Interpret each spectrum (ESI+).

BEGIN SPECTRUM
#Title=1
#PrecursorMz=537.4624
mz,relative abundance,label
125.0910,8,
147.1039,12,
269.9146,9,
280.1764,8,
280.2239,100,C15H31NNaO2+
281.2288,10,
364.0560,9,
425.1449,8,
452.8232,8,
466.1306,11,
END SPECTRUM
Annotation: Likely formula C15H31NO2 ([2M+Na]+, ion C30H62N2NaO4+). Class: Fatty Acyls. This ion alone may not settle the call. Retention 5.7 min.

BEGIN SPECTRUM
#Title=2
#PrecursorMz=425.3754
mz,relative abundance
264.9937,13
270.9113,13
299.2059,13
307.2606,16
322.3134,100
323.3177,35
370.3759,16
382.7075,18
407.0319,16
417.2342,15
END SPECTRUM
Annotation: Tentative composition C25H49N2O3+. Much of the strong signal is not assigned to this ion. Retention 6.0 min.

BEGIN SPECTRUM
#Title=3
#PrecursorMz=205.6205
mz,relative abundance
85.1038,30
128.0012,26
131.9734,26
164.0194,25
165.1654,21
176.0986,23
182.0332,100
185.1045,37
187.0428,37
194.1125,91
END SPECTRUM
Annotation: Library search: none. Formula: undetermined. Retention 5.7 min.

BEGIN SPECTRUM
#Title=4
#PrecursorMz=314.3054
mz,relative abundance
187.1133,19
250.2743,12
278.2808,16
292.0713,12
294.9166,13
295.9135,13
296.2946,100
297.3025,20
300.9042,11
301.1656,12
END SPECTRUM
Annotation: Likely formula C19H39NO2 ([M+H]+, ion C19H40NO2+). Retention 5.7 min.

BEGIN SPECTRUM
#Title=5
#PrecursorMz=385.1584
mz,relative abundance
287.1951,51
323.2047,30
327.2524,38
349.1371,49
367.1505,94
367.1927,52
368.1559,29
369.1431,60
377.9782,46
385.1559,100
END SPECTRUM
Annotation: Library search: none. Formula: undetermined. Losses from the precursor: H2O to 367.1505, 2 H2O to 349.1371. Retention 5.9 min.

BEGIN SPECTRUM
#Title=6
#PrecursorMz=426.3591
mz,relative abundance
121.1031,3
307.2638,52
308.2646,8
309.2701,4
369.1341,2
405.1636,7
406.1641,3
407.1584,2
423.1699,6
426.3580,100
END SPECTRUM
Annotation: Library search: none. Candidate ion formulas, none certain: C25H48NO4+ (36% of fragment height). Retention 5.8 min.

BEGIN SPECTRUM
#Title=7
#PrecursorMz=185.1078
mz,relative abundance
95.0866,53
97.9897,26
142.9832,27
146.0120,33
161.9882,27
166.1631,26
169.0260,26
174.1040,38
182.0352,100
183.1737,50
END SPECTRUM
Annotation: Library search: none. Formula: undetermined. Retention 5.7 min.

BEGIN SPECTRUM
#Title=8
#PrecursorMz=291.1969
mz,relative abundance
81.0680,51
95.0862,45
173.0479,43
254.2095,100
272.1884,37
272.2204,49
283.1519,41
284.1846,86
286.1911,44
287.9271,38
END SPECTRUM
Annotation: Tentative composition C16H28NaO3+. This ion alone may not settle the call. Much of the strong signal is not assigned to this ion. Retention 5.8 min.

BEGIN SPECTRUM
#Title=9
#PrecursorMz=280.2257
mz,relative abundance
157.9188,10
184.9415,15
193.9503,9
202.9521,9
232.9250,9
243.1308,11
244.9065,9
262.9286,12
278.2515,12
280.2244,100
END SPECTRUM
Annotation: Tentative composition C15H31NNaO2+. This ion alone may not settle the call. Retention 5.7 min.

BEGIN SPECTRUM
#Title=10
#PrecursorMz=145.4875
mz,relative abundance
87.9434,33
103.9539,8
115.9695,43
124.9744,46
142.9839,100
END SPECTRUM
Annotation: Reads as inorganic or metal-containing ion. A better scan would help confirm this. Retention 5.9 min.

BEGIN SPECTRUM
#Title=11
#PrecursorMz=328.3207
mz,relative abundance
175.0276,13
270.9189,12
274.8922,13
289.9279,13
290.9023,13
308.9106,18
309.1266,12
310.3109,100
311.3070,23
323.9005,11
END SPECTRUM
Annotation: Tentative composition C20H42NO2+. Much of the strong signal is not assigned to this ion. Retention 6.0 min.

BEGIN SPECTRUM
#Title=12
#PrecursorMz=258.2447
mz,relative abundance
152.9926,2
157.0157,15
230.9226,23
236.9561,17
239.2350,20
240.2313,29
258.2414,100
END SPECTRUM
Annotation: Tentative composition C15H32NO2+. Retention 5.7 min.

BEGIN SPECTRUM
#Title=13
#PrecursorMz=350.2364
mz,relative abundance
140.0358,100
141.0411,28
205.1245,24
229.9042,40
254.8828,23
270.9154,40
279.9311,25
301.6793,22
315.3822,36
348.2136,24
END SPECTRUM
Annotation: The ion is C17H36NO4S+. A better scan would help confirm this. Much of the strong signal is not assigned to this ion. Retention 5.7 min.

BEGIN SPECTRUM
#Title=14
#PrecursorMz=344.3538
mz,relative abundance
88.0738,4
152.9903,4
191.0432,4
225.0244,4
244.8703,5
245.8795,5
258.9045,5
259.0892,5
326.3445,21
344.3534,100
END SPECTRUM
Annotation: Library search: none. Candidate ion formulas, none certain: C21H46NO2+ (11% of fragment height). Losses from the precursor: H2O to 326.3445. Retention 6.0 min.

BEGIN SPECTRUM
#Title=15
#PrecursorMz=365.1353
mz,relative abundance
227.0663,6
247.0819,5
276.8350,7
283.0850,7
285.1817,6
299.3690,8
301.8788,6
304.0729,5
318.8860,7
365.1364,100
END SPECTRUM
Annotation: Tentative composition C20H22NaO5+. This ion alone may not settle the call. Retention 5.9 min.

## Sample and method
Species: Homo sapiens
MS platform: maXis
Run details: clinical group: healthy; extract: ethanol-water 1:1; material: facial skin swab; method: C18 reverse phase, ESI positive, maXis
Title: Shiseido skin samples
Tags: skin, beauty products
Accession: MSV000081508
